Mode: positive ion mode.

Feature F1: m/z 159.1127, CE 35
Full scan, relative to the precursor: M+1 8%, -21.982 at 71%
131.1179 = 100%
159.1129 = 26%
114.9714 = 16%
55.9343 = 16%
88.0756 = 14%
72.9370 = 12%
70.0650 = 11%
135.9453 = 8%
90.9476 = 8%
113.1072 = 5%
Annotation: Neutral losses: CO to 131.1179. Tentatively 4-(2-hydroxyethyl)piperazine-1-carbaldehyde, O=CN1CCN(CCO)CC1 or a related isomer (C7H14N2O2, [M+H]+). Confidence 0.52. Retention 236 s.
Structure candidates for C7H14N2O2 [M+H]+, most likely first: 4-(2-hydroxyethyl)piperazine-1-carbaldehyde, O=CN1CCN(CCO)CC1: 42% | 2-(2-hydroxyethyl)piperazine-1-carbaldehyde, O=CN1CCNCC1CCO: 3% | none of these: 55%

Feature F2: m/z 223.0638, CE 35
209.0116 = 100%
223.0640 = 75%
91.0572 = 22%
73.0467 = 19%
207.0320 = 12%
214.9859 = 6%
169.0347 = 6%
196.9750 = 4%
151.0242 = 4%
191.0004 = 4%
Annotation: Reads as metal adduct ion. Confidence 0.55. Retention 239 s.

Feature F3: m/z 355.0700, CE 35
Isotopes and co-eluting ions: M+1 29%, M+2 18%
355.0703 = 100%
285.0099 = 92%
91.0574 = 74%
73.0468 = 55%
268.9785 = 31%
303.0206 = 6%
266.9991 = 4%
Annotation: Reads as siloxane background ion. Confidence 0.95. Retention 240 s.

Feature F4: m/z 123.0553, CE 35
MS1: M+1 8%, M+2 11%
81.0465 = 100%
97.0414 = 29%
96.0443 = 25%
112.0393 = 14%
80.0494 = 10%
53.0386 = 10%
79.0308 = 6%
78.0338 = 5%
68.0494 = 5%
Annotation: Neutral losses: HCN to 96.0443, HNCO to 80.0494. The ion is C6H7N2O+. Much of the strong signal is not assigned to this ion. Retention 236 s.

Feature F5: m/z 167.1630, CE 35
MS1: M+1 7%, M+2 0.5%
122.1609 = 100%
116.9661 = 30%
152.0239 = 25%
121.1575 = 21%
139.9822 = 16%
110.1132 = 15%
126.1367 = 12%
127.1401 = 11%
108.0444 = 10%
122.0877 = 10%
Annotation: Neutral losses: CH2O2 to 121.1575. Retention 240 s.

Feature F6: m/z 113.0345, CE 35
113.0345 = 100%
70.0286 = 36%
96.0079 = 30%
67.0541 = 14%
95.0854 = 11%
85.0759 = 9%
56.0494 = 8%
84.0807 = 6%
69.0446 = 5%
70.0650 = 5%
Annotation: Neutral losses: NH3 to 96.0079, HNCO to 70.0286. [M+H]+ of C4H4N2O2; best candidate, uncertain: Uracil, O=c1cc[nH]c(=O)[nH]1. Confidence 0.65. The spectrum may be mixed. Retention 236 s.
Structure candidates for C4H4N2O2 [M+H]+, most likely first: Uracil, O=c1cc[nH]c(=O)[nH]1: 65% | none of these: 35%

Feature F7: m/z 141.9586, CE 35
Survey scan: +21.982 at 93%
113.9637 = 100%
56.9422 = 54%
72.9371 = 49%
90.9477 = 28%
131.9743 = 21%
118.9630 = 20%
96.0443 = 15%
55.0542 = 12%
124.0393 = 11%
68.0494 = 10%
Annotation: Likely iron adduct ion: FeC3H4NO2+. Confidence 0.97. Retention 237 s.

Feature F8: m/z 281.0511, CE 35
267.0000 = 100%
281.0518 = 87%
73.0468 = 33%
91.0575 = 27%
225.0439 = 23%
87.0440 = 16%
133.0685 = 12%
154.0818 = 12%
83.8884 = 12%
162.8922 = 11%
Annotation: Reads as siloxane background ion. Confidence 0.95. Retention 239 s.

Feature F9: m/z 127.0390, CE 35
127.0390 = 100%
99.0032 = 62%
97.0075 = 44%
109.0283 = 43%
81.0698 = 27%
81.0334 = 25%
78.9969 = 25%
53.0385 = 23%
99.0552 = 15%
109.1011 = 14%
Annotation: Neutral losses: H2O to 109.0283, CH2O2 to 81.0334, C2H2O3 to 53.0385. The ion is C6H7O3+. The spectrum may be mixed. Retention 237 s.

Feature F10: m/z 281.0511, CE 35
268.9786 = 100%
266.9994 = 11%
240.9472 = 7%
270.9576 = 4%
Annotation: Reads as inorganic or metal-containing ion. Confidence 0.80. Retention 235 s.

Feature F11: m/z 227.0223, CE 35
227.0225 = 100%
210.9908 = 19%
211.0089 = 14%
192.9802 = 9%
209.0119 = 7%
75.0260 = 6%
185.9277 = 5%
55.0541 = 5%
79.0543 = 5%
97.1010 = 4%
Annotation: Neutral losses: H2O to 209.0119. Low-mass fragments fit 79.0543 C6H7+, 55.0541 C4H7+. Retention 237 s.

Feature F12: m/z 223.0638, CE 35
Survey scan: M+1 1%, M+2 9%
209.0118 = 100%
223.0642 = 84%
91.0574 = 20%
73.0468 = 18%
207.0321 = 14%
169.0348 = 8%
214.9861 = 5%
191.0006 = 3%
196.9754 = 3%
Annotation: Reads as metal adduct ion. Confidence 0.55. Retention 236 s.

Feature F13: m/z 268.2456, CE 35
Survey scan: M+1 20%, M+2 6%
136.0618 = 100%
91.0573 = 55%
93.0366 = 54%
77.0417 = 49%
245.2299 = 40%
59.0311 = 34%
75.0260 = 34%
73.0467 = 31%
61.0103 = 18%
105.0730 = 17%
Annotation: Unknown. Retention 235 s.

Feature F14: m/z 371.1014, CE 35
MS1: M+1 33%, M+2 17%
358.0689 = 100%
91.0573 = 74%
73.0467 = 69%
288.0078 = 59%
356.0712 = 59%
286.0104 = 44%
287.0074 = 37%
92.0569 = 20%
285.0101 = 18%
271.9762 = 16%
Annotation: Reads as metal adduct ion. Confidence 0.50. Retention 239 s.

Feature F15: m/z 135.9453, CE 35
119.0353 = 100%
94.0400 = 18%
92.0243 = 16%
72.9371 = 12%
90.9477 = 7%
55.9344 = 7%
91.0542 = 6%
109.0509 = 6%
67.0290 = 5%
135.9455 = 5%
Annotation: Not annotated. The spectrum may be mixed. Retention 238 s.

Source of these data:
Species: Homo sapiens
Mass spectrometer: Thermo Orbitrap Fusion Lumos Tribrid
Sample: method: reversed-phase positive mode; material: pre-infusion CD19 CAR-T cells; clinical group: leukemia; sample source: CAR-T cells; outcome: Short term responders
Study: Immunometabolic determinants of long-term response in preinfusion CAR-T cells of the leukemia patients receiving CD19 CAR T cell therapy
